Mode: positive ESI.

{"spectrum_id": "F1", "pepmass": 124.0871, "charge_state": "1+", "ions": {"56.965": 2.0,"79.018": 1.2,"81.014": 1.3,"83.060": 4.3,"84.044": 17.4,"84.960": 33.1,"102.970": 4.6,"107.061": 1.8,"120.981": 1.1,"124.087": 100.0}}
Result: Best ion formula, uncertain: C6H10N3+. This spectrum alone may not be enough to confirm it. RT 5.3 min.

{"spectrum_id": "F2", "pepmass": 171.1856, "charge_state": "1+", "ions": {"72.045": 8.7,"88.953": 15.6,"89.071": 12.9,"100.112": [100.0, "C6H14N+ loss of C4H9N"],"122.019": 12.9,"128.144": [10.4, "C8H18N+ loss of C2H5N"],"142.147": 14.1,"148.977": 7.5,"150.014": 25.4,"171.186": [7.5, "C10H23N2+ (precursor)"]}}
Result: Ion C10H23N2+, likely [M+H]+ of C10H22N2; structure open. Confidence 0.85. RT 4.4 min.

{"spectrum_id": "F3", "pepmass": 315.1225, "charge_state": "1+", "ions": {"60.045": 1.2,"81.070": 1.8,"83.086": 1.5,"95.086": 1.4,"105.034": [13.6, "C7H5O+ benzoyl"],"121.101": 1.1,"149.060": [100.0, "C9H9O2+ (*CCOC(=O)c1ccccc1)"],"150.063": 10.3,"279.232": 1.3,"298.310": 1.3}}
Result: [M+H]+ of C18H18O5, probably Diethylene glycol dibenzoate, O=C(OCCOCCOC(=O)c1ccccc1)c1ccccc1. Confidence 0.84. RT 5.2 min.
Possible structures for C18H18O5 [M+H]+ (probability): Diethylene glycol dibenzoate, O=C(OCCOCCOC(=O)c1ccccc1)c1ccccc1 84% | none of these 16%

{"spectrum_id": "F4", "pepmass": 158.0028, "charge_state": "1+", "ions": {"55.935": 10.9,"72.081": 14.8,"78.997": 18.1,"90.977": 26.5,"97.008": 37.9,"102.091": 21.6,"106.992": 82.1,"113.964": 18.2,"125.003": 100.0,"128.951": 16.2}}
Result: No confident formula. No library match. RT 4.6 min.

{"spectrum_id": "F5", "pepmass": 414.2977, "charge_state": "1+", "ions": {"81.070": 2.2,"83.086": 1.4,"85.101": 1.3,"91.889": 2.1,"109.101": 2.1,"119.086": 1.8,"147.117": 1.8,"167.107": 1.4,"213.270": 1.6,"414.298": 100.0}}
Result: Best ion formula, uncertain: C24H41NNaO3+. Another ion of the same compound would help confirm this. RT 4.5 min.

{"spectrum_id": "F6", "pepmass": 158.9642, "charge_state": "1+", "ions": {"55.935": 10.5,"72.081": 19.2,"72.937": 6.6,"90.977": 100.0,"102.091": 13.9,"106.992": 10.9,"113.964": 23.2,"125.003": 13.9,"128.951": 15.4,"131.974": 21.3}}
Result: Reads as inorganic or metal-containing ion. A better scan would help confirm this. Confidence 0.78. RT 5.3 min.

{"spectrum_id": "F7", "pepmass": 171.1492, "charge_state": "1+", "ions": {"72.045": [14.8, "C3H6NO+ loss of C6H13N"],"83.086": [8.5, "C6H11+ loss of C3H8N2O"],"88.953": 18.7,"89.071": [30.2, "C3H9N2O+ loss of C6H10"],"100.112": [100.0, "C6H14N+ loss of C3H5NO"],"109.101": [8.7, "C8H13+ loss of CH6N2O"],"122.019": 12.5,"148.977": 8.3,"150.014": 29.2,"171.149": [42.5, "C9H19N2O+ (precursor)"]}}
Result: Ion C9H19N2O+, likely [M+H]+ of C9H18N2O; structure open. Confidence 0.84. RT 5.2 min.

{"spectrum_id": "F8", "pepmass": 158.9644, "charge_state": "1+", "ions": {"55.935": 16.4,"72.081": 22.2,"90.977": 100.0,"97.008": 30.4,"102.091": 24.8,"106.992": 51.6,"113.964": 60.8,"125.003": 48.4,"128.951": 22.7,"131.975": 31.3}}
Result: Reads as inorganic or metal-containing ion. A better scan would help confirm this. Confidence 0.78. RT 4.8 min.

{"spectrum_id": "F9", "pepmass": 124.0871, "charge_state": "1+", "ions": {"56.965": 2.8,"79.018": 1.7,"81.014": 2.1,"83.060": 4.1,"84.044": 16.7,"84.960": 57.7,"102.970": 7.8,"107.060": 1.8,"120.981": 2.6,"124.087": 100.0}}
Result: Best ion formula, uncertain: C6H10N3+. This spectrum alone may not be enough to confirm it. RT 4.9 min.

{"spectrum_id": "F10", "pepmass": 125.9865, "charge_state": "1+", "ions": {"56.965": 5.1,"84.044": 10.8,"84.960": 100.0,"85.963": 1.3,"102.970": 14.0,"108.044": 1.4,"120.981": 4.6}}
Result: Likely calcium adduct ion: CaC3H4NO2+. Confidence 0.65. RT 4.6 min.

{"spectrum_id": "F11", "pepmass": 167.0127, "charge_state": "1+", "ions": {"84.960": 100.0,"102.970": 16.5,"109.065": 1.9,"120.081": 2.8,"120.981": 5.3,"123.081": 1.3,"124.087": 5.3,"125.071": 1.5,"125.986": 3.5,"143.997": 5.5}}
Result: Reads as inorganic or metal-containing ion. Confidence 0.80. RT 5.0 min.

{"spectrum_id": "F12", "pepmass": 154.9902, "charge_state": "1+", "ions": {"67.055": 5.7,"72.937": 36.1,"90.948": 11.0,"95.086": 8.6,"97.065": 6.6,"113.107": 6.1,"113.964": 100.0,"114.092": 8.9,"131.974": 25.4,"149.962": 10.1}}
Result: Likely iron adduct ion: FeC4H7N2O+. Confidence 0.96. RT 5.4 min.

{"spectrum_id": "F13", "pepmass": 352.3054, "charge_state": "1+", "ions": {"57.070": [23.9, "C4H9+"],"71.086": [35.5, "C5H11+"],"80.948": 45.6,"85.101": [22.5, "C6H13+"],"89.060": 100.0,"90.977": 40.9,"133.086": 33.5,"158.964": 12.5,"195.123": [40.5, "C8H19O5+"],"335.279": [24.9, "C18H39O5+ loss of NH3"]}}
Result: [M+NH4]+ of C18H38O5; a weak lead is 2-[2-[2-(2-decoxyethoxy)ethoxy]ethoxy]ethanol, CCCCCCCCCCOCCOCCOCCOCCO or something close to it. Likely class: Organooxygen compounds. Confidence 0.60. RT 5.4 min.
Possible structures for C18H38O5 [M+NH4]+ (probability): 2-[2-[2-(2-decoxyethoxy)ethoxy]ethoxy]ethanol, CCCCCCCCCCOCCOCCOCCOCCO 60% | 2-[2-[2-[2-(8-methylnonoxy)ethoxy]ethoxy]ethoxy]ethanol, CC(C)CCCCCCCOCCOCCOCCOCCO 7% | none of these 33%

{"spectrum_id": "F14", "pepmass": 171.1492, "charge_state": "1+", "ions": {"72.045": [18.2, "C3H6NO+ loss of C6H13N"],"88.953": 23.0,"89.071": [27.9, "C3H9N2O+ loss of C6H10"],"100.112": [100.0, "C6H14N+ loss of C3H5NO"],"122.019": 7.4,"128.144": [11.6, "C8H18N+ loss of HNCO"],"132.004": 9.3,"149.940": 6.8,"150.014": 20.3,"171.149": [38.3, "C9H19N2O+ (precursor)"]}}
Result: Ion C9H19N2O+, likely [M+H]+ of C9H18N2O; structure open. Confidence 0.84. RT 5.4 min.

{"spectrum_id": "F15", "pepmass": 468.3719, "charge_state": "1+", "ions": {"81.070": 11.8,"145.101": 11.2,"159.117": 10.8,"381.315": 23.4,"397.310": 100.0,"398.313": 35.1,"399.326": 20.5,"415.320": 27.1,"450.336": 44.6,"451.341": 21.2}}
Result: Low-mass fragments fit 159.117 C12H15+, 145.101 C11H13+, 81.070 C6H9+. No confident formula. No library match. RT 4.4 min.

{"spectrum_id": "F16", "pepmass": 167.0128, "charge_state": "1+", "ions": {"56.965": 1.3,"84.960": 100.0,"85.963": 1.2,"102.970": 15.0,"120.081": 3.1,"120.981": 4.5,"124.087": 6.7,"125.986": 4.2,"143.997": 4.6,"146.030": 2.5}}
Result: Likely calcium adduct ion: CaC5H7N2O2+. Confidence 0.86. RT 5.3 min.

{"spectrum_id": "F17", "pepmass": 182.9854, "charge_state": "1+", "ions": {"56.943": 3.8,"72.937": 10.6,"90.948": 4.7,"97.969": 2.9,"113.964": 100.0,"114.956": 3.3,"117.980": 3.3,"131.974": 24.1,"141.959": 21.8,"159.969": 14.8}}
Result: Reads as inorganic or metal-containing ion. Confidence 0.80. RT 5.1 min.

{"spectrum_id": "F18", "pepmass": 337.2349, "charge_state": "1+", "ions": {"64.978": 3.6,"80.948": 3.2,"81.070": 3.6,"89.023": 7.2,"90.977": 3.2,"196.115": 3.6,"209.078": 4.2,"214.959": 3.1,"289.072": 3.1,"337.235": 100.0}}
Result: Best ion formula, uncertain: C18H34NaO4+. A better scan would help confirm this. RT 4.9 min.

{"spectrum_id": "F19", "pepmass": 422.2429, "charge_state": "1+", "ions": {"91.889": 9.3,"107.086": [7.9, "C8H11+"],"118.065": [8.8, "C8H8N+"],"130.065": [81.7, "C9H8N+"],"131.069": 10.3,"138.092": [15.2, "C8H12NO+"],"168.102": [18.8, "C9H14NO2+"],"255.149": [100.0, "C16H19N2O+"],"256.153": 15.4,"297.161": [10.3, "C18H21N2O2+"]}}
Result: Best ion formula, uncertain: C25H32N3O3+. A better scan would help confirm this. Confidence 0.63. RT 4.4 min.

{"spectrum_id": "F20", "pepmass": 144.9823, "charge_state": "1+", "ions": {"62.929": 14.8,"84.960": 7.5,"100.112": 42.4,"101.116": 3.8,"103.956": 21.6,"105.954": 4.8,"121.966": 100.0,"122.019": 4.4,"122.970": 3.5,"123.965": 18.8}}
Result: Reads as inorganic or metal-containing ion. Confidence 0.80. RT 5.4 min.

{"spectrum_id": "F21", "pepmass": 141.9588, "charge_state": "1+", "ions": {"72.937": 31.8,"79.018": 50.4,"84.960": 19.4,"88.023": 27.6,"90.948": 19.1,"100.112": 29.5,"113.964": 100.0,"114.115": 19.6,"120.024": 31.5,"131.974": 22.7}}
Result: Likely iron adduct ion: FeC3H4NO2+. Confidence 0.97. RT 4.4 min.

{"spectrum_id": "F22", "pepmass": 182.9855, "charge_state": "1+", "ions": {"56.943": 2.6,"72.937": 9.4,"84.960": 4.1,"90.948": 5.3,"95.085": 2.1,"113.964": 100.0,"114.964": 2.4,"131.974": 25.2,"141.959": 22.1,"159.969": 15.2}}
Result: Reads as inorganic or metal-containing ion. Confidence 0.80. RT 4.4 min.

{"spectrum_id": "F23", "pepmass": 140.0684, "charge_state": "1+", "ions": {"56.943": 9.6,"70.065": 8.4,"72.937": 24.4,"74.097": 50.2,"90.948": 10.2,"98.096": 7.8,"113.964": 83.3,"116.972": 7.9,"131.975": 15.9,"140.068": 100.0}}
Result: Low-mass fragments fit 70.065 C4H8N+. No confident formula. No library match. RT 4.5 min.

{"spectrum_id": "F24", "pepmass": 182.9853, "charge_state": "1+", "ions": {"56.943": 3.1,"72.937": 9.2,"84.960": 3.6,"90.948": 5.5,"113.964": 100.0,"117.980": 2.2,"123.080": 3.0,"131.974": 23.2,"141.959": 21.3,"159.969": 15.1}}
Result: Reads as inorganic or metal-containing ion. Confidence 0.80. RT 4.6 min.

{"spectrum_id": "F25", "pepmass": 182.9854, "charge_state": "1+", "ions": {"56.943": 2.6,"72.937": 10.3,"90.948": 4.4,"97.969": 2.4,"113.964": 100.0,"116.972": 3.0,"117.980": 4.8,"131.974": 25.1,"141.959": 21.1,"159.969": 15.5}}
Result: Reads as inorganic or metal-containing ion. Confidence 0.80. RT 5.4 min.

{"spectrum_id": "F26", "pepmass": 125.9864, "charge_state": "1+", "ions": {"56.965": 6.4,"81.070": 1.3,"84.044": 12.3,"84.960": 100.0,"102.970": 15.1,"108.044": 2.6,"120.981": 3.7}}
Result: Likely calcium adduct ion: CaC3H4NO2+. Confidence 0.65. RT 4.8 min.

{"spectrum_id": "F27", "pepmass": 360.1804, "charge_state": "1+", "ions": {"105.034": [43.9, "C7H5O+"],"106.037": 3.3,"163.075": [100.0, "C10H11O2+"],"164.079": 12.0}}
Result: Tentatively Di(propylene glycol) dibenzoate, CC(COCC(C)OC(=O)c1ccccc1)OC(=O)c1ccccc1 (C20H22O5, [M+NH4]+). Likely class: Benzene and substituted derivatives. Confidence 0.63. RT 5.5 min.
Possible structures for C20H22O5 [M+NH4]+ (probability): Di(propylene glycol) dibenzoate, CC(COCC(C)OC(=O)c1ccccc1)OC(=O)c1ccccc1 63% | 2-(2-benzoyloxypropoxy)propyl benzoate, CC(COC(=O)c1ccccc1)OCC(C)OC(=O)c1ccccc1 14% | 2-(1-benzoyloxypropan-2-yloxy)propyl benzoate, CC(COC(=O)c1ccccc1)OC(C)COC(=O)c1ccccc1 6% | 3-(3-benzoyloxypropoxy)propyl benzoate, O=C(OCCCOCCCOC(=O)c1ccccc1)c1ccccc1 4% | none of these 13%

{"spectrum_id": "F28", "pepmass": 335.2194, "charge_state": "1+", "ions": {"69.070": [4.5, "C5H9+"],"91.888": 2.9,"93.070": [3.4, "C7H9+"],"95.085": [5.7, "C7H11+"],"97.065": [3.0, "C6H9O+"],"109.101": [3.1, "C8H13+"],"113.060": [3.4, "C6H9O2+"],"121.101": [3.2, "C9H13+"],"123.080": [4.5, "C8H11O+"],"335.219": [100.0, "C18H32NaO4+ (precursor)"]}}
Result: Ion C18H32NaO4+, likely [M+Na]+ of C18H32O4; structure open. Another ion of the same compound would help confirm this. Confidence 0.82. RT 4.5 min.

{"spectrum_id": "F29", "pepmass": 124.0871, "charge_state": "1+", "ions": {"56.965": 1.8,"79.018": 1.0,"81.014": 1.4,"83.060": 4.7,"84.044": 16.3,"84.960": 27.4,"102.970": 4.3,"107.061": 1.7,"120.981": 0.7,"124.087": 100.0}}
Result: Best ion formula, uncertain: C6H10N3+. This spectrum alone may not be enough to confirm it. RT 5.5 min.

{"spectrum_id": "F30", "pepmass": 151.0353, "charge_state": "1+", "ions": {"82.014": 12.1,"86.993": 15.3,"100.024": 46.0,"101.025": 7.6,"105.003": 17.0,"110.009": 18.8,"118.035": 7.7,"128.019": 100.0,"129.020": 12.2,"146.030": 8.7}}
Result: Likely magnesium adduct ion: MgC5H7N2O2+. Confidence 0.79. RT 4.8 min.

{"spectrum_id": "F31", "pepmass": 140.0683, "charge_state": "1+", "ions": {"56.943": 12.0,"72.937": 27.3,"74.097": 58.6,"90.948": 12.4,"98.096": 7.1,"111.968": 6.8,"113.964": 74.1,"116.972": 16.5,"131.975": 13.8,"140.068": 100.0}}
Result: No confident formula. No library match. RT 5.1 min.

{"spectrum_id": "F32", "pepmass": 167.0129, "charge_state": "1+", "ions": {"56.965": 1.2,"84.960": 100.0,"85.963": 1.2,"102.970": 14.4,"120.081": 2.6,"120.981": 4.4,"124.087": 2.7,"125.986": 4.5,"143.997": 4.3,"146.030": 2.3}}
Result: Reads as inorganic or metal-containing ion. Confidence 0.80. RT 4.4 min.

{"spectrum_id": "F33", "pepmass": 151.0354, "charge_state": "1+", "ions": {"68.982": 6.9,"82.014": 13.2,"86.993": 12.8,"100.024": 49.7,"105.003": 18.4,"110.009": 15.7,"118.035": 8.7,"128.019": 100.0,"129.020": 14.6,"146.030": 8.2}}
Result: Likely magnesium adduct ion: MgC5H7N2O2+. Confidence 0.79. RT 4.4 min.

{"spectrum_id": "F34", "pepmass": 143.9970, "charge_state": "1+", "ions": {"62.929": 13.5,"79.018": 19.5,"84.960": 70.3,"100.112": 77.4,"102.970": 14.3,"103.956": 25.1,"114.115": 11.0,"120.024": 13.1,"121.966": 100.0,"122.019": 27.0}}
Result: Low-mass fragments fit 79.018 C5H3O+. No confident formula. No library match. RT 4.4 min.

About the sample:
Species: Homo sapiens
Mass spectrometer: Q Exactive
Preparation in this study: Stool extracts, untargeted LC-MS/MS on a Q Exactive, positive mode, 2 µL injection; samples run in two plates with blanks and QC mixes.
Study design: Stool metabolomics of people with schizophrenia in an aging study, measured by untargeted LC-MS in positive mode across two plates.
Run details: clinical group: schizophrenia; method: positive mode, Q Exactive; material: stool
Project: Schizophrenia and aging study
